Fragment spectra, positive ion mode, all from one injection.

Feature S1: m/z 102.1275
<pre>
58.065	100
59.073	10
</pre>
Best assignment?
[M+H]+ of C6H15N; best candidate, uncertain: Triethylamine, CCN(CC)CC. A better scan would help confirm this. Estimated probability 0.58. Eluted at 7.1 min.
Assigned peaks: 58.065 = C3H8N+ loss of C3H8
Chance of each structure for C6H15N [M+H]+: Triethylamine, CCN(CC)CC: 0.58; none of these: 0.42

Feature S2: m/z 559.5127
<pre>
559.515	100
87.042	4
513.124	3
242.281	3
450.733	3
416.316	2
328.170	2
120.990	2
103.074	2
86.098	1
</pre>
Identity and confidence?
Composition C34H68N2NaO2+; not identified further. This ion alone may not settle the call. Eluted at 7.0 min.

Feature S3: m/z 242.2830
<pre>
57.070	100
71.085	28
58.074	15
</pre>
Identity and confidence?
Composition C16H36N+; not identified further. Estimated probability 1.00. Eluted at 6.9 min.
Assigned peaks: 57.070 = C4H9+ loss of C12H27N; 71.085 = C5H11+ loss of C11H25N

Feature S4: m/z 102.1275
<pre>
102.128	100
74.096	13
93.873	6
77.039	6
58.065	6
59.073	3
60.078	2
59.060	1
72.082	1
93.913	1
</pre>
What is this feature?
Likely Triethylamine, CCN(CC)CC (C6H15N, [M+H]+). A better scan would help confirm this. Estimated probability 0.72. Eluted at 8.0 min.
Assigned peaks: 58.065 = C3H8N+ loss of C3H8; 74.096 = C4H12N+ loss of C2H4; 102.128 = precursor
Chance of each structure for C6H15N [M+H]+: Triethylamine, CCN(CC)CC: 0.72; none of these: 0.28

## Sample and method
Mass spectrometer: 6545 Quadrupole Time-of-Flight (Agilent)
Preparation in this study: Fungi grown on solid agar plates, extracted with EtOAc, analysed by LC-MS on an Agilent 6545 Q-TOF in positive mode.
Sample: medium: YES agar; run type: medium control
Data set: CMB-F115 Scopulariopsis Lipodepsipeptides
Accession: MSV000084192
